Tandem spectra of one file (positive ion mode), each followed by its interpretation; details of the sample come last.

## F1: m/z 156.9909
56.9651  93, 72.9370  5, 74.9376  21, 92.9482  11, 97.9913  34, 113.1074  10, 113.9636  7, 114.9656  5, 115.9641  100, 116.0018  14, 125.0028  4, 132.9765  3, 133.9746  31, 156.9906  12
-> Likely inorganic or metal-containing ion. (p = 0.80). Retention 3.6 min.

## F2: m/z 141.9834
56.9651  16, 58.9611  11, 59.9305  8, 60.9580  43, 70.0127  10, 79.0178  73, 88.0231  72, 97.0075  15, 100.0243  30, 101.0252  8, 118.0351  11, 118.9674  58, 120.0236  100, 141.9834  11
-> Unknown. Retention 3.3 min.

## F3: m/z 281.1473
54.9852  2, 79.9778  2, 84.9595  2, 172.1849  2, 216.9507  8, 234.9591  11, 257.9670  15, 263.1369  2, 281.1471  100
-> Ion formula C12H22N2NaO4+; adduct and structure open. Another ion of the same compound would help confirm this. Retention 3.9 min.

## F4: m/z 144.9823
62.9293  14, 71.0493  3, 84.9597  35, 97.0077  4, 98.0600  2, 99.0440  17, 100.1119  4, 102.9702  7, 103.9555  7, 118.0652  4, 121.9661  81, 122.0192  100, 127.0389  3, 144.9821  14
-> Likely inorganic or metal-containing ion. (p = 0.80). Retention 3.3 min.

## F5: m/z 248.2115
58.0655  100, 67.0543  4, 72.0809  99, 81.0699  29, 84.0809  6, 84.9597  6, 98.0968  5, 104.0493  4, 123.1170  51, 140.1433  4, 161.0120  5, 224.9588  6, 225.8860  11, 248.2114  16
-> Tentative formulas, best first: C15H26N3+ (score 0.48, explains 71%). Retention 3.9 min.

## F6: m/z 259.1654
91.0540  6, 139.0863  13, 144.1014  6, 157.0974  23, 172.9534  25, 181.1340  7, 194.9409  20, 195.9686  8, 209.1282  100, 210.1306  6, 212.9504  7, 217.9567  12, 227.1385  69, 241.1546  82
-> Likely formula C12H22N2O4 ([M+H]+, ion C12H23N2O4+). Likely class: Carboxylic acids and derivatives. (p = 0.85). Retention 3.9 min.
Assigned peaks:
- 241.1546: C12H21N2O3+ loss of H2O
- 227.1385: C11H19N2O3+ loss of CH4O
- 209.1282: C11H17N2O2+ loss of CH6O2
- 181.1340: C10H17N2O+ loss of C2H6O3
- 157.0974: C7H13N2O2+
- 144.1014: C7H14NO2+
- 139.0863: C7H11N2O+
- 91.0540: C7H7+

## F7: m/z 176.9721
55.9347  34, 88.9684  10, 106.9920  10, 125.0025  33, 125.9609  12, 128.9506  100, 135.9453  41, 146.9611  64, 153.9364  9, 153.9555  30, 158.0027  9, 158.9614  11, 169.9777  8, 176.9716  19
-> Likely inorganic or metal-containing ion. (p = 0.80). Retention 3.5 min.

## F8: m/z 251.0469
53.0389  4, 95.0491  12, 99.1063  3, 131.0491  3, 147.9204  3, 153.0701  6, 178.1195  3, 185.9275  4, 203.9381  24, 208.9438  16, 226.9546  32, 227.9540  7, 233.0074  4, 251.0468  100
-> Likely inorganic or metal-containing ion. (p = 0.80). Retention 3.9 min.

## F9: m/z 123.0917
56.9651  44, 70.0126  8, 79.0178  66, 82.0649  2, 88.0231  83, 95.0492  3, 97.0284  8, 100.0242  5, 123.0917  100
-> Tentative composition C7H11N2+. The call may need more than this one scan. Some main peaks are unassigned, so the spectrum may be mixed. Retention 3.4 min.

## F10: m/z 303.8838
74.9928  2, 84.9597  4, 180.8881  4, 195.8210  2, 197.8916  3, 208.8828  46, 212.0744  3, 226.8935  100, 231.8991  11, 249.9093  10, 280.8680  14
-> Likely inorganic or metal-containing ion. (p = 0.80). Retention 3.5 min.

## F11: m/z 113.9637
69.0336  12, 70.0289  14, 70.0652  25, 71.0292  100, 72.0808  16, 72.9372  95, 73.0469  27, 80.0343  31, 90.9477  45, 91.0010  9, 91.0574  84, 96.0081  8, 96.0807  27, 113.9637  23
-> Probably not a sample metabolite as such: iron adduct ion, FeC2H4NO+. This scan alone may not settle the call. (p = 0.95). Retention 3.6 min.

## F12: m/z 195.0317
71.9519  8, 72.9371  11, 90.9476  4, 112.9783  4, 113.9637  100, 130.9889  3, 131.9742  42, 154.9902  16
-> Likely inorganic or metal-containing ion. (p = 0.80). Retention 3.4 min.

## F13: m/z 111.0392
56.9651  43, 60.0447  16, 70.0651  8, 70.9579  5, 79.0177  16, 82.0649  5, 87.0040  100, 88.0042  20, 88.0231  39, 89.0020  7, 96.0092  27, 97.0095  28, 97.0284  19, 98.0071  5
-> No annotation. Retention 3.5 min.

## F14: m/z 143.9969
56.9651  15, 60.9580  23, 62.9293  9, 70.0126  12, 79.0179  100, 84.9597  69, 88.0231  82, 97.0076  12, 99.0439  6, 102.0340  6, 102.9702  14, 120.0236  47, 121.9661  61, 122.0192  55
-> Not annotated. Retention 3.4 min.

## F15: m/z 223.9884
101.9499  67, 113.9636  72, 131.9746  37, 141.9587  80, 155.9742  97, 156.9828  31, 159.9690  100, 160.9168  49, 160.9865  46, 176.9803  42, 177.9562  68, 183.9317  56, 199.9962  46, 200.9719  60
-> Likely inorganic or metal-containing ion. (p = 0.80). Retention 3.5 min.

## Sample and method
MS platform: Q Exactive
Method: LC-MS/MS, Q Exactive, DDA
Run type: blank
Dataset: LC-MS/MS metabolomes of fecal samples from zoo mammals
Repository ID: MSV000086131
